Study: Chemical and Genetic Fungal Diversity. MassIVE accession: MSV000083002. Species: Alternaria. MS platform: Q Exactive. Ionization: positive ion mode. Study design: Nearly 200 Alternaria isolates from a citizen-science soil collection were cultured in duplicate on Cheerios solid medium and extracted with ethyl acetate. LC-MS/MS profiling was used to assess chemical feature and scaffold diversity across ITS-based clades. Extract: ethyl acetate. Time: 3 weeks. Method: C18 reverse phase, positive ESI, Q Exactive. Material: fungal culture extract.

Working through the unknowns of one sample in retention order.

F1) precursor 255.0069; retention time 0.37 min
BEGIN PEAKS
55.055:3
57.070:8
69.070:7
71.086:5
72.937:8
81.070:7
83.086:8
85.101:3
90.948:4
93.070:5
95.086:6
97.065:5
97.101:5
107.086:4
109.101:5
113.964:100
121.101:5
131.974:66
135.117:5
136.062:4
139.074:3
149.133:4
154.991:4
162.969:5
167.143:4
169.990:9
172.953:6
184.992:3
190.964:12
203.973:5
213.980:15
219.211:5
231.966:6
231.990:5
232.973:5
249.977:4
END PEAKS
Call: Probably not a sample metabolite as such: iron adduct ion, FeC8H11N2O4+.

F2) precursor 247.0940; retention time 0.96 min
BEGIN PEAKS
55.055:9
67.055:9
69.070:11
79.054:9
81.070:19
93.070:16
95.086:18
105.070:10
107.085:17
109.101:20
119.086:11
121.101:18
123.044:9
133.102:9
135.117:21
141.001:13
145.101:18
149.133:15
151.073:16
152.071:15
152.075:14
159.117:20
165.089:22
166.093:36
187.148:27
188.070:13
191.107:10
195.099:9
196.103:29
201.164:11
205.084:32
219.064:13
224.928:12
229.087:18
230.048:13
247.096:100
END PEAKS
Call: Precursor loses C2H2O to 205.084. Fragments with one fitting formula: 145.101 C11H13+, 135.117 C10H15+, 123.044 C7H7O2+, 119.086 C9H11+, 109.101 C8H13+, 107.085 C8H11+, 105.070 C8H9+, 95.086 C7H11+, 93.070 C7H9+, 81.070 C6H9+, 79.054 C6H7+, 69.070 C5H9+, 67.055 C5H7+, 55.055 C4H7+.

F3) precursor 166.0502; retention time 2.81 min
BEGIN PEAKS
84.960:9
91.054:1
92.049:1
93.070:2
102.970:2
103.054:2
107.049:2
107.086:2
119.086:2
120.044:96 "C7H6NO+ (CH2O2 lost)"
120.081:100
121.048:6
121.084:6
121.101:2
131.049:4
138.055:4
148.039:56 "C8H6NO2+ (H2O lost)"
149.043:4
149.060:2
149.096:1
166.050:3 "C8H8NO3+ precursor"
END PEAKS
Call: Ion C8H8NO3+, likely [M+H]+ of C8H7NO3; structure open.
Ranked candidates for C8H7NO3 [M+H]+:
- 48% Formylanthranilic acid, O=CNc1ccccc1C(=O)O
- 11% Isatinic acid, Nc1ccccc1C(=O)C(=O)O
- 9% 2-Hydroxy-4H-benzo[1,4]oxazin-3-one, O=C1Nc2ccccc2OC1O
- 32% none of these

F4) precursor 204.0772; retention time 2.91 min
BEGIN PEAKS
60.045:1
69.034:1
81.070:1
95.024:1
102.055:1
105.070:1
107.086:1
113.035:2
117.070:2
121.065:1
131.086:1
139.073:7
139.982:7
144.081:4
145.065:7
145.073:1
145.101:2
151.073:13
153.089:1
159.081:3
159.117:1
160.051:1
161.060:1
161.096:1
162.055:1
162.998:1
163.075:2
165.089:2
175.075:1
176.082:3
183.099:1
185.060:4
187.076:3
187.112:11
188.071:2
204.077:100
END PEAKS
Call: Precursor loses CO to 176.082. Fragments with one fitting formula: 131.086 C10H11+, 121.065 C8H9O+, 107.086 C8H11+, 105.070 C8H9+, 102.055 C4H8NO2+, 95.024 C4H3N2O+, 81.070 C6H9+, 69.034 C4H5O+, 60.045 C2H6NO+.

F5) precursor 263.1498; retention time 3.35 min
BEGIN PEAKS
55.055:12 "C4H7+"
67.054:15 "C5H7+ (C7H16O6 lost)"
69.034:8 "C4H5O+ (C8H18O5 lost)"
79.054:7 "C6H7+ (C6H16O6 lost)"
81.070:22 "C6H9+ (C6H14O6 lost)"
83.086:22 "C6H11+ (C6H12O6 lost)"
93.070:8 "C7H9+ (C5H14O6 lost)"
95.086:11 "C7H11+ (C5H12O6 lost)"
97.101:57 "C7H13+ (C5H10O6 lost)"
102.092:10
107.086:18 "C8H11+ (C4H12O6 lost)"
109.101:9 "C8H13+ (C4H10O6 lost)"
110.060:6
113.060:77 "C6H9O2+ (C6H14O4 lost)"
123.117:14
124.076:15
125.084:40
125.096:83 "C8H13O+ (C4H10O5 lost)"
135.081:10 "C9H11O+ (C3H12O5 lost)"
143.107:7 "C8H15O2+ (C4H8O4 lost)"
151.074:7 "C9H11O2+ (C3H12O4 lost)"
153.091:7 "C9H13O2+ (C3H10O4 lost)"
158.060:28
163.050:9
171.102:15 "C9H15O3+ (C3H8O3 lost)"
185.060:7
189.112:92 "C9H17O4+ (C3H6O2 lost)"
201.112:10 "C10H17O4+ (C2H6O2 lost)"
202.087:45
202.107:7
217.084:7
227.128:100 "C12H19O4+ (2 H2O lost)"
228.131:8
245.091:11
245.138:78 "C12H21O5+ (H2O lost)"
245.226:8
END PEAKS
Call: Probably MG 9:1;O2, C12H22O6, as [M+H]+.

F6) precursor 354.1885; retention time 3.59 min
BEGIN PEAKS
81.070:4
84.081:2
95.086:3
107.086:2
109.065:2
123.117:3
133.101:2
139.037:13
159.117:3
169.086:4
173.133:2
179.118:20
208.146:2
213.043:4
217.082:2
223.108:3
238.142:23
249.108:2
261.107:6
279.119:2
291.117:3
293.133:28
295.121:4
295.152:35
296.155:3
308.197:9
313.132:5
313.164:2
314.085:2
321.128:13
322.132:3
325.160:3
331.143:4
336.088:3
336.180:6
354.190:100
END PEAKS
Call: Fragments with one fitting formula: 173.133 C13H17+, 169.086 C9H13O3+, 159.117 C12H15+, 109.065 C7H9O+, 107.086 C8H11+, 95.086 C7H11+, 84.081 C5H10N+, 81.070 C6H9+.

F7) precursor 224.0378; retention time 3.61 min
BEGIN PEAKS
91.054:2
93.070:2
107.086:2
111.044:26 "C6H7O2+ (C4H3NOS lost)"
112.047:2
117.070:2
119.086:4
123.044:4 "C7H7O2+ (C3H3NOS lost)"
135.044:10 "C8H7O2+ (C2H3NOS lost)"
145.065:14 "C10H9O+ (HNO2S lost)"
146.068:2
147.081:8
149.060:2
149.096:2
153.091:3
159.969:2
163.074:9
165.090:8
173.060:6
177.091:5
177.140:3
178.032:100 "C9H8NOS+ (CH2O2 lost)"
179.036:5
179.107:7
181.086:6
183.102:55
191.070:9
192.074:2
193.084:3
196.043:10 "C9H10NO2S+ (CO lost)"
205.086:14
205.135:4
206.027:36 "C10H8NO2S+ (H2O lost)"
206.089:4
219.059:3
224.038:19 "C10H10NO3S+ precursor"
END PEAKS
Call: Tentative composition C10H10NO3S+.

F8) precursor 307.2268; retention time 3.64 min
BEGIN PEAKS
67.054:16 "C5H7+"
69.070:13 "C5H9+"
81.070:74 "C6H9+"
85.065:16 "C5H9O+"
93.070:28 "C7H9+"
95.049:31 "C6H7O+"
95.086:27 "C7H11+"
97.065:17 "C6H9O+"
99.081:24 "C6H11O+"
105.070:26 "C8H9+"
107.086:56 "C8H11+"
109.065:25 "C7H9O+ (C12H22O2 lost)"
109.101:25 "C8H13+ (C11H18O3 lost)"
113.060:22 "C6H9O2+ (C13H22O lost)"
119.086:40 "C9H11+ (C10H20O3 lost)"
121.101:29
123.080:22 "C8H11O+ (C11H20O2 lost)"
125.096:44 "C8H13O+ (C11H18O2 lost)"
133.101:38
135.117:24 "C10H15+ (C9H16O3 lost)"
145.101:56 "C11H13+ (C8H18O3 lost)"
151.112:13 "C10H15O+ (C9H16O2 lost)"
157.101:12 "C12H13+ (C7H18O3 lost)"
159.117:29 "C12H15+ (C7H16O3 lost)"
161.133:59 "C12H17+ (C7H14O3 lost)"
163.112:25 "C11H15O+ (C8H16O2 lost)"
175.148:24 "C13H19+ (C6H12O3 lost)"
177.127:15 "C12H17O+ (C7H14O2 lost)"
179.143:14 "C12H19O+ (C7H12O2 lost)"
185.133:36
195.138:12 "C12H19O2+ (C7H12O lost)"
203.143:38 "C14H19O+ (C5H12O2 lost)"
221.154:22 "C14H21O2+ (C5H10O lost)"
276.995:14
288.196:100
289.216:17 "C19H29O2+ (H2O lost)"
END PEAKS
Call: The ion is C19H31O3+.
Ranked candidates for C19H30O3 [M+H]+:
- 5% nonadeca-1,18-diene-7,10,13-trione, C=CCCCCC(=O)CCC(=O)CCC(=O)CCCCC=C
- 5% OC1CCC(C(C2CCC3OC3C2)C2CCC3OC3C2)CC1
- 90% none of these

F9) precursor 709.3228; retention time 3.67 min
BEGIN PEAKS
107.049:1
121.065:59 "C8H9O+"
122.068:2
127.050:2
136.076:9 "C8H10NO+"
150.092:3
161.060:3
163.099:1
164.107:25 "C10H14NO+"
165.088:1
165.111:2
192.102:2
195.099:1
268.133:1
327.170:11 "C19H23N2O3+"
328.174:1
355.165:100 "C20H23N2O4+"
356.169:12
END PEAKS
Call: Ion C40H45N4O8+, likely [2M+H]+ of C20H22N2O4; structure open. This ion alone may not settle the call.

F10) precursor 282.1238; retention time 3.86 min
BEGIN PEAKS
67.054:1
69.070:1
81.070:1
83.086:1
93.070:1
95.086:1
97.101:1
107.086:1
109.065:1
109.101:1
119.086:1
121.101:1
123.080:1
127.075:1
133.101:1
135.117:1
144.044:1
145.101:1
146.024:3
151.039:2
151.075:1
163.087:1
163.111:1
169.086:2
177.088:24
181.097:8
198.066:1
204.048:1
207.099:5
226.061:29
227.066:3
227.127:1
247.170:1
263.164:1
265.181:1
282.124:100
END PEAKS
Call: Tentative composition C16H16N3O2+.

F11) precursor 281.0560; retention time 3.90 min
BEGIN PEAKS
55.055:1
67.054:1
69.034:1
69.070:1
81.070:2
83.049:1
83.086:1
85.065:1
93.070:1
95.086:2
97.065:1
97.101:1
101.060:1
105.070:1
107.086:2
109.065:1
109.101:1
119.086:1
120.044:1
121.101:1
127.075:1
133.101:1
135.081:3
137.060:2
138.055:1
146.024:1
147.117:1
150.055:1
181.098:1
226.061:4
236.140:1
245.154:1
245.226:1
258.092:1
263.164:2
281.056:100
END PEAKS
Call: Fragments with one fitting formula: 137.060 C8H9O2+, 135.081 C9H11O+, 127.075 C7H11O2+, 119.086 C9H11+, 109.065 C7H9O+, 107.086 C8H11+, 105.070 C8H9+, 101.060 C5H9O2+, 97.065 C6H9O+, 95.086 C7H11+, 93.070 C7H9+, 85.065 C5H9O+, 83.086 C6H11+, 83.049 C5H7O+, 81.070 C6H9+, 69.070 C5H9+, 69.034 C4H5O+, 67.054 C5H7+, 55.055 C4H7+.

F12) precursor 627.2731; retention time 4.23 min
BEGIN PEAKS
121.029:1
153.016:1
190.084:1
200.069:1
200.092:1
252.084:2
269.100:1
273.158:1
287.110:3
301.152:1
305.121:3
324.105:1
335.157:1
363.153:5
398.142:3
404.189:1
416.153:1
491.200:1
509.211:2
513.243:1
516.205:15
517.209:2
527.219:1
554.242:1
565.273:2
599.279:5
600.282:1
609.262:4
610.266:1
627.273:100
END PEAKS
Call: Precursor loses H2O to 609.262, CO to 599.279.

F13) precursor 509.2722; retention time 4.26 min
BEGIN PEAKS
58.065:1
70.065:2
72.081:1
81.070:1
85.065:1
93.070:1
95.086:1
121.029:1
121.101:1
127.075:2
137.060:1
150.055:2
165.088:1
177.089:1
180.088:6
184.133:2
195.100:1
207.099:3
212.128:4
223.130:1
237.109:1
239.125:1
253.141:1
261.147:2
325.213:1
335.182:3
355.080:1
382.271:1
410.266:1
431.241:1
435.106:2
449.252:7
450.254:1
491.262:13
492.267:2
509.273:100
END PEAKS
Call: Precursor loses H2O to 491.262, C2H4O2 to 449.252. Fragments with one fitting formula: 137.060 C8H9O2+, 127.075 C7H11O2+, 95.086 C7H11+, 93.070 C7H9+, 85.065 C5H9O+, 81.070 C6H9+, 72.081 C4H10N+, 70.065 C4H8N+, 58.065 C3H8N+.

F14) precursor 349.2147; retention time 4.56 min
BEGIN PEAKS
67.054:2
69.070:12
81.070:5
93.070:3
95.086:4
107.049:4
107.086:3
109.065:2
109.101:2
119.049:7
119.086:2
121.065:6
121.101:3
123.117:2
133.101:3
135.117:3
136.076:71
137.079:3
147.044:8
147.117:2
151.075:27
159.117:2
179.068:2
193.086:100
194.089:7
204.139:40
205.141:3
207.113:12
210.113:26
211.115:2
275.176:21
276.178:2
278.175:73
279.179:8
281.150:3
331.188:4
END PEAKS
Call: Fragments with one fitting formula: 136.076 C8H10NO+, 121.065 C8H9O+, 69.070 C5H9+. Possible markers: 136.076 (tyrosine immonium).

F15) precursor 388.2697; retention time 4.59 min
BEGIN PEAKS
60.045:22 "C2H6NO+"
67.054:11 "C5H7+"
81.070:25 "C6H9+"
93.070:22 "C7H9+"
95.086:29 "C7H11+"
100.112:30 "C6H14N+"
102.055:15 "C4H8NO2+"
105.070:13 "C8H9+"
107.086:26 "C8H11+"
109.101:25 "C8H13+"
119.086:18 "C9H11+"
121.101:28
133.101:19
135.117:15 "C10H15+"
137.096:13 "C9H13O+"
142.123:20 "C8H16NO+"
145.101:14 "C11H13+"
147.117:19 "C11H15+"
149.133:16 "C11H17+"
154.123:24 "C9H16NO+"
157.122:13 "C9H17O2+"
159.117:16 "C12H15+"
161.133:13 "C12H17+"
165.089:17
172.133:14 "C9H18NO2+"
173.117:15 "C9H17O3+"
177.088:100
195.099:13
196.133:19 "C11H18NO2+ (C9H20O4 lost)"
207.099:63
211.132:13
275.200:11 "C18H27O2+ (C2H11NO4 lost)"
283.151:16
293.211:31 "C18H29O3+ (C2H9NO3 lost)"
342.281:13
369.280:14
END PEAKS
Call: Tentative composition C20H38NO6+. This ion alone may not settle the call.

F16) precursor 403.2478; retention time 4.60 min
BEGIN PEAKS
67.054:32 "C5H7+"
69.070:28 "C5H9+"
81.070:81 "C6H9+"
83.049:23 "C5H7O+"
85.065:23 "C5H9O+"
93.070:66 "C7H9+"
95.086:98 "C7H11+"
105.070:39 "C8H9+"
107.086:62 "C8H11+"
109.065:30 "C7H9O+"
109.101:52 "C8H13+"
119.086:44 "C9H11+"
121.101:54
123.117:23
133.101:47
135.044:100 "C8H7O2+"
135.117:36 "C10H15+"
137.096:22 "C9H13O+"
145.101:36 "C11H13+"
147.117:40 "C11H15+"
149.096:26 "C10H13O+"
151.112:34 "C10H15O+"
153.055:30 "C8H9O3+"
157.101:26 "C12H13+"
159.117:34 "C12H15+"
161.133:29 "C12H17+"
173.133:21 "C13H17+"
175.112:24 "C12H15O+"
191.107:28 "C12H15O2+"
193.123:70 "C12H17O2+"
213.164:26 "C16H21+ (C8H14O5 lost)"
214.167:25
251.201:26 "C16H27O2+ (C8H8O3 lost)"
366.250:23
384.261:43
403.250:21 "C24H35O5+ precursor"
END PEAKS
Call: Ion C24H35O5+, likely [M+H]+ of C24H34O5; structure open.
